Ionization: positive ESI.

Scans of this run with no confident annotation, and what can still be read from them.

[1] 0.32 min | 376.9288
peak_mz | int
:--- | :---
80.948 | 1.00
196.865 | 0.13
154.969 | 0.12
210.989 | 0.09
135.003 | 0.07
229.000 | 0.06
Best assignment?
Reads as inorganic or metal-containing ion.

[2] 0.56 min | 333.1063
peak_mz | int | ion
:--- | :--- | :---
149.060 | 1.00 | C9H9O2+
202.069 | 0.79 | C6H13NNaO5+
135.003 | 0.62 | C2H3N2O5+
166.963 | 0.46 | 
204.064 | 0.31 | C9H11NNaO3+
150.063 | 0.27 | 
264.081 | 0.15 | 
184.974 | 0.12 | 
227.202 | 0.11 | 
139.039 | 0.09 | C7H7O3+
105.033 | 0.08 | C7H5O+
141.055 | 0.08 | C7H9O3+
174.031 | 0.07 | 
250.078 | 0.06 | 
80.947 | 0.06 | 
59.950 | 0.06 | 
Which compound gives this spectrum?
Likely Glutamyltyrosine, NC(CCC(=O)NC(Cc1ccc(O)cc1)C(=O)O)C(=O)O (C14H18N2O6, [M+Na]+). Likely class: Carboxylic acids and derivatives. This ion alone may not settle the call.

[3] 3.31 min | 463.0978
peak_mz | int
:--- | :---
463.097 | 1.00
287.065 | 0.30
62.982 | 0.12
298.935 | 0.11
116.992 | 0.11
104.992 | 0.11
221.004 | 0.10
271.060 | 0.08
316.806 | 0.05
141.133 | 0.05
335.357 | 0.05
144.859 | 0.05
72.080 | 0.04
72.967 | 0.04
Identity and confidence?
Losses from the precursor: C6H8O6 to 287.065. Low-mass fragments fit 72.080 C4H10N+.

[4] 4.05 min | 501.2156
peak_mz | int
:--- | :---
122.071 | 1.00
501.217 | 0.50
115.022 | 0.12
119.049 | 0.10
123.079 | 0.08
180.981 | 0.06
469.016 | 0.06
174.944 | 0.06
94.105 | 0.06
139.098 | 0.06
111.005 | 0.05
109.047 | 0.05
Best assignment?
Low-mass fragments fit 139.098 C6H11N4+, 122.071 C6H8N3+.

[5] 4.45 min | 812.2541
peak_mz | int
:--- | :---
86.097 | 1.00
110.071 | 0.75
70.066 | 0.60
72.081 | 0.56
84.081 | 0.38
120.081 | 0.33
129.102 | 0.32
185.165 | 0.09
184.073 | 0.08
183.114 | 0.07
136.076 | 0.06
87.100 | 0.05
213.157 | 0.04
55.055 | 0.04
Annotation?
Low-mass fragments fit 136.076 C8H10NO+, 129.102 C6H13N2O+, 120.081 C8H10N+, 110.071 C5H8N3+, 86.097 C5H12N+, 84.081 C5H10N+, 72.081 C4H10N+, 70.066 C4H8N+.

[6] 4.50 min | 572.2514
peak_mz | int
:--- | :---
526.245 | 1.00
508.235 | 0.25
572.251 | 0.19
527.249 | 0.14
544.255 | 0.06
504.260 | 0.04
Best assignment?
Losses from the precursor: CH2O2 to 526.245, CH2O2 + H2O to 508.235.

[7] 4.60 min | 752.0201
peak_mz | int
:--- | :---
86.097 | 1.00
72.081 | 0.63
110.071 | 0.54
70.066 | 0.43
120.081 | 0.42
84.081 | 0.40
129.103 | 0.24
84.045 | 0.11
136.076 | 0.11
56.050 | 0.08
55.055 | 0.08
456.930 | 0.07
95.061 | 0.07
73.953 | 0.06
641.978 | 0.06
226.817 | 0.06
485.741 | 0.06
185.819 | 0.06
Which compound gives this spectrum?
Low-mass fragments fit 136.076 C8H10NO+, 129.103 C6H13N2O+, 120.081 C8H10N+, 110.071 C5H8N3+, 95.061 C5H7N2+, 86.097 C5H12N+, 84.081 C5H10N+, 84.045 C4H6NO+, 72.081 C4H10N+, 70.066 C4H8N+, 56.050 C3H6N+, 55.055 C4H7+.

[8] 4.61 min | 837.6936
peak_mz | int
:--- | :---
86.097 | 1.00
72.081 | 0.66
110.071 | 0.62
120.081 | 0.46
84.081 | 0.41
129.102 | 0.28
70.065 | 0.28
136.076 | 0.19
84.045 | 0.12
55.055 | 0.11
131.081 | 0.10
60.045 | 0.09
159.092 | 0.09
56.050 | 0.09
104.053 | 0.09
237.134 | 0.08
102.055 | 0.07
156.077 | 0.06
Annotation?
Low-mass fragments fit 159.092 C10H11N2+, 156.077 C6H10N3O2+, 136.076 C8H10NO+, 131.081 C5H11N2O2+, 129.102 C6H13N2O+, 120.081 C8H10N+, 110.071 C5H8N3+, 102.055 C4H8NO2+, 86.097 C5H12N+, 84.081 C5H10N+, 84.045 C4H6NO+, 72.081 C4H10N+, 70.065 C4H8N+, 60.045 C2H6NO+, 56.050 C3H6N+, 55.055 C4H7+.

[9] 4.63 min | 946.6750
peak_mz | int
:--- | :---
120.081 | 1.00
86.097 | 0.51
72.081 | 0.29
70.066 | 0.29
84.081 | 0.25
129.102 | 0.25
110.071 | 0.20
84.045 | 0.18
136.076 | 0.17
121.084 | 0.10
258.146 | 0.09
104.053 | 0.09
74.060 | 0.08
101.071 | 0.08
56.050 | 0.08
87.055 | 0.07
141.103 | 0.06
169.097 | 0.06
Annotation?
Low-mass fragments fit 169.097 C8H13N2O2+, 141.103 C7H13N2O+, 136.076 C8H10NO+, 129.102 C6H13N2O+, 120.081 C8H10N+, 110.071 C5H8N3+, 101.071 C4H9N2O+, 87.055 C3H7N2O+, 86.097 C5H12N+, 84.081 C5H10N+, 84.045 C4H6NO+, 74.060 C3H8NO+, 72.081 C4H10N+, 70.066 C4H8N+, 56.050 C3H6N+.

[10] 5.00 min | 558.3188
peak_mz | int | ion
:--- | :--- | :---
104.107 | 1.00 | C5H14NO+
59.050 | 0.68 | C3H7O+
499.244 | 0.41 | C23H41NaO8P+
117.091 | 0.24 | C6H13O2+
86.097 | 0.20 | C5H12N+
146.982 | 0.17 | C2H5NaO4P+
184.074 | 0.07 | 
375.251 | 0.06 | C21H36NaO4+
175.134 | 0.06 | C9H19O3+
558.318 | 0.05 | C26H50NNaO8P+ (precursor)
Best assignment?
Ion C26H50NNaO8P+, likely [M+Na]+ of C26H50NO8P; structure open. Likely class: Glycerophospholipids. This scan alone may not settle the call.

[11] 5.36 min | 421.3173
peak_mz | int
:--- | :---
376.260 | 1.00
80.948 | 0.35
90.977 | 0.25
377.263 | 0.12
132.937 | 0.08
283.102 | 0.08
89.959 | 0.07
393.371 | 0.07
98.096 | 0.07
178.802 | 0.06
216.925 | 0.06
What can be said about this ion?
Losses from the precursor: C2H7N to 376.260. Low-mass fragments fit 98.096 C6H12N+.

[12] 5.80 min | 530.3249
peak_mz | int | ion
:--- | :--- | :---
184.074 | 1.00 | C5H15NO4P+
104.107 | 0.88 | C5H14NO+
86.097 | 0.20 | C5H12N+
530.326 | 0.14 | C27H49NO7P+ (precursor)
125.000 | 0.06 | C2H6O4P+
60.081 | 0.06 | C3H10N+
Best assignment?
Ion C27H49NO7P+, likely [M+H]+ of C27H48NO7P; structure open. Likely class: Glycerophospholipids.

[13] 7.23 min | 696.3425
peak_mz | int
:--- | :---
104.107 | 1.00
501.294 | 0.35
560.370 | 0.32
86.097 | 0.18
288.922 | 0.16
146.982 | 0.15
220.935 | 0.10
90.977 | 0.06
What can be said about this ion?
Low-mass fragments fit 104.107 C5H14NO+, 86.097 C5H12N+.

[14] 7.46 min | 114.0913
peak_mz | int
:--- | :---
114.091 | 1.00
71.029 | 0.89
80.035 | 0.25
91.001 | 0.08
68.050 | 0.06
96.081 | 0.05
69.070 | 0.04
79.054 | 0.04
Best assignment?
The ion is C6H12NO+.

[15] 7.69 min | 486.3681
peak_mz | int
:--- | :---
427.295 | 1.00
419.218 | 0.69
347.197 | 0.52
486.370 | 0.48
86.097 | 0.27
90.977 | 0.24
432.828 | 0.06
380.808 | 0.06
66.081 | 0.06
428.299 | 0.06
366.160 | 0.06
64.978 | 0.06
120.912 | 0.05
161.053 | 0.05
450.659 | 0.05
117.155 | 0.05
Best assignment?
The ion is C25H54NNaO4P+. This ion alone may not settle the call.

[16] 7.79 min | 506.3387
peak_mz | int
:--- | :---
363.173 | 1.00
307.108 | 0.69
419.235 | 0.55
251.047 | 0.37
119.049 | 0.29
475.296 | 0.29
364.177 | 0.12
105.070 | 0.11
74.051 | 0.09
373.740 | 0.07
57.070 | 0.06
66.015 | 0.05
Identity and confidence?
Tentative composition C29H46NO6+. The selected precursor is its M+2 isotope peak.

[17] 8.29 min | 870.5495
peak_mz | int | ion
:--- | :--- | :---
184.073 | 1.00 | C5H15NO4P+
86.097 | 0.25 | C5H12N+
146.982 | 0.13 | 
Identity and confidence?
Tentative composition C46H81NO12P+.
Chance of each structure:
  CCCCCC(O)C=CC1C(=O)CC(O)C1CCCCCCC(=O)OC(COC(=O)CCCCCCCCc1oc(CCC)c(C)c1C)COP(=O)(O)OCC[N+](C)(C)C as [M+H]+ 0.15
  CCCCCC(O)C=CC1C(=O)CC(O)C1CCCCCCC(=O)OCC(COP(=O)(O)OCC[N+](C)(C)C)OC(=O)CCCCCCCCc1oc(CCC)c(C)c1C as [M+H]+ 0.08
  CCC=CCC(C=CC1C2CC(OO2)C1CC=CCCCC(=O)OC(COC(=O)CCCCCCCC=CCCCCCCCC)COP(=O)([O-])OCC[N+](C)(C)C)OO as [M+H]+ 0.03
  something else 0.74
